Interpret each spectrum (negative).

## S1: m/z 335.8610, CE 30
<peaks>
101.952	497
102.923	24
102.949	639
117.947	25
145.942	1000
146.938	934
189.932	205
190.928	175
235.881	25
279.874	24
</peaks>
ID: Reads as inorganic or metal-containing ion. Retention time: 0.0 min.

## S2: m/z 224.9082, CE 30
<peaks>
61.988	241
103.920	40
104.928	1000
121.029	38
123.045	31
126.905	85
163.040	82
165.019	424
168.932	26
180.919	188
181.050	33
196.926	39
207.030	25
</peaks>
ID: Reads as inorganic or metal-containing ion. Retention time: 0.0 min.

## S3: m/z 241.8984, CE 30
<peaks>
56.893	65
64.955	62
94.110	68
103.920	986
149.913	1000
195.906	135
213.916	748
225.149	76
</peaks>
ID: Reads as inorganic or metal-containing ion. Retention time: 0.0 min.

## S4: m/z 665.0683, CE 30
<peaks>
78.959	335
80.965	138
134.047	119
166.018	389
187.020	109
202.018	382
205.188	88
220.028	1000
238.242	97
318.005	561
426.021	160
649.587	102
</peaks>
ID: No formula scored well. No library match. Retention time: 1.8 min.

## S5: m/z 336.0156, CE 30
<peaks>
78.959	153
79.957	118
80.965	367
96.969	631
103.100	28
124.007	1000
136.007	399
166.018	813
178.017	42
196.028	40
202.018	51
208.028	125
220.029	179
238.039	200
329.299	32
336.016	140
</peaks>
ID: Ion C7H15NO10PS-, likely [M-H]- of C7H16NO10PS; structure open. Class: Organic phosphoric acids and derivatives. Retention time: 1.8 min.
Peaks:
  m/z 78.959 O3P-
  m/z 80.965 HO3S-
  m/z 96.969 H2O4P-
  m/z 124.007 C2H6NO3S-
  m/z 136.007 C3H6NO3S-
  m/z 166.018 C4H8NO4S- loss of C3H7O6P
  m/z 178.017 C5H8NO4S- loss of C2H7O6P
  m/z 208.028 C6H10NO5S- loss of CH5O5P
  m/z 238.039 C7H12NO6S- loss of H3PO4
  m/z 336.016 precursor
Ranked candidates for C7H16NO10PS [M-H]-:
  O=C(COP(=O)(O)O)C(O)C(O)CNCCS(=O)(=O)O (in silico) (0.11)
  something else (0.89)

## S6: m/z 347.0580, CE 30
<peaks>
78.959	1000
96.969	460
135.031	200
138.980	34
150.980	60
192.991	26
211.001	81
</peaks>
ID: [M-H]- of C10H14N5O7P, probably adenosine 5'-monophosphate, Nc1ncnc2c1ncn2C1OC(COP(=O)(O)O)C(O)C1O. What was isolated is the M+1 isotope of that ion. The spectrum may be mixed. Retention time: 1.8 min.

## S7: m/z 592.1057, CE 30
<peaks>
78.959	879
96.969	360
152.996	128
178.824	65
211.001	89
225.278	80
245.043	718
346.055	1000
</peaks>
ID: Ranked ion formulas (unconfirmed): C15H32NO19P2-, score 0.27; C22H27NO16P-, score 0.20. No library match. Retention time: 1.9 min.

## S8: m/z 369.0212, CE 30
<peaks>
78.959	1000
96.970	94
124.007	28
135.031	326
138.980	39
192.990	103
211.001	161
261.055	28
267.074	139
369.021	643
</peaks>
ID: [M+Na-2H]- of C10H13N4O8P, probably Inosine-5'-monophosphate, O=c1nc[nH]c2c1ncn2C1OC(COP(=O)(O)O)C(O)C1O. Class: Purine nucleotides. This ion alone may not settle the call. Retention time: 1.9 min.
Peaks:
  m/z 78.959 O3P- metaphosphate
  m/z 96.970 H2O4P- dihydrogen phosphate
  m/z 267.074 C10H11N4O5- loss of NaO3P
  m/z 369.021 precursor

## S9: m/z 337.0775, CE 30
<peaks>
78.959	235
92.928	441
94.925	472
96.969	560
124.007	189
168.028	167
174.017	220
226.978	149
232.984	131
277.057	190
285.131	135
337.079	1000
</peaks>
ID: Ion formula C12H17O11-; adduct and structure open. Some main peaks are unassigned, so the spectrum may be mixed. Retention time: 1.9 min.

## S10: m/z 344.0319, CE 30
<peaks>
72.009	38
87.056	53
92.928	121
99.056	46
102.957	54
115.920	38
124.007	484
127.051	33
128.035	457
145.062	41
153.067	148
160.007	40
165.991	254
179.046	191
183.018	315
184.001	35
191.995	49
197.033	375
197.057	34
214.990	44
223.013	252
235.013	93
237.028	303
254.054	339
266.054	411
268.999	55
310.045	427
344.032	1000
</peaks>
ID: Losses from the precursor: H2S to 310.045, C2H5NO2 to 268.999. Ranked ion formulas (unconfirmed): C13H9F3N3O3S-, score 0.36. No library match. Retention time: 1.9 min.

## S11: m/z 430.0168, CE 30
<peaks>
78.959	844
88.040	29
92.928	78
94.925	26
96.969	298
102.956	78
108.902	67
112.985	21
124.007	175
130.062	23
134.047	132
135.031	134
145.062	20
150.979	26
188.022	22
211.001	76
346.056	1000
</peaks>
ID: No formula scored well. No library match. Retention time: 1.9 min.

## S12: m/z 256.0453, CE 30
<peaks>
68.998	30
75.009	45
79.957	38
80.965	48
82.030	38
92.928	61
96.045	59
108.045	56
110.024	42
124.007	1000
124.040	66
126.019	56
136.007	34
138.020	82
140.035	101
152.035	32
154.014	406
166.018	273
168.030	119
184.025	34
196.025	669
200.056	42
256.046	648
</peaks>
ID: Losses from the precursor: C2H4O2 to 196.025. No formula scored well. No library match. Retention time: 1.9 min.

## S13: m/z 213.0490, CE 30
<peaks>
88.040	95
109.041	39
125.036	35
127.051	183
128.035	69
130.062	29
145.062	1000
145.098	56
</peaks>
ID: No formula scored well. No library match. Retention time: 1.9 min.

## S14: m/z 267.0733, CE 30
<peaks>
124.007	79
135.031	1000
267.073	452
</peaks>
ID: Ion C10H11N4O5-, likely [M-H]- of C10H12N4O5; structure open. Retention time: 1.9 min.
Peaks:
  m/z 135.031 C5H3N4O- loss of C5H8O4
  m/z 267.073 precursor
Ranked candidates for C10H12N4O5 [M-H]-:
  Inosine, O=c1nc[nH]c2c1ncn2C1OC(CO)C(O)C1O (0.11)
  Allopurinol riboside, OCC1OC(n2ncc3c(O)ncnc32)C(O)C1O (0.04)
  something else (0.85)

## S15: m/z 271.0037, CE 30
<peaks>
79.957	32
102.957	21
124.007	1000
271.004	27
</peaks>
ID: Tentative composition C4H12N2NaO6S2-. This ion alone may not settle the call. Retention time: 1.9 min.
Peaks:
  m/z 124.007 C2H6NO3S- loss of C2H6NNaO3S
  m/z 271.004 precursor

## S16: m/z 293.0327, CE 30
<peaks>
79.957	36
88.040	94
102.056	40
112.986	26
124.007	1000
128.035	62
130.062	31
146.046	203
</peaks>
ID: No formula scored well. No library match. Retention time: 1.9 min.

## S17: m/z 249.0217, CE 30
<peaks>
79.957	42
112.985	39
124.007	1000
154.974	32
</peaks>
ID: Tentative composition C4H13N2O6S2-. Retention time: 2.0 min.
Peaks:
  m/z 124.007 C2H6NO3S- loss of C2H7NO3S

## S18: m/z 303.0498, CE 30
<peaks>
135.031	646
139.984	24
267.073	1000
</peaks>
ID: [M+Cl]- of C10H12N4O5, probably Inosine, O=c1nc[nH]c2c1ncn2C1OC(CO)C(O)C1O. Class: Purine nucleosides. Retention time: 2.0 min.
Peaks:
  m/z 135.031 C5H3N4O- loss of C5H9ClO4
  m/z 267.073 C10H11N4O5- loss of HCl
Ranked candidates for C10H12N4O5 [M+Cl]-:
  Inosine, O=c1nc[nH]c2c1ncn2C1OC(CO)C(O)C1O (0.73)
  Allopurinol riboside, OCC1OC(n2ncc3c(O)ncnc32)C(O)C1O (0.12)
  something else (0.15)

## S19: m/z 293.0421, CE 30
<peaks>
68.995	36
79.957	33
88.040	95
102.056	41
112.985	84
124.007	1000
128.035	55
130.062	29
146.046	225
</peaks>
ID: No formula scored well. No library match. The spectrum may be mixed. Retention time: 2.0 min.

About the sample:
Mass spectrometer: Thermo Q Exactive Orbitrap
Method: negative mode
Run type: pooled QC
Run details: material: Heart; treatment: Control Diet; sample source: Heart
Data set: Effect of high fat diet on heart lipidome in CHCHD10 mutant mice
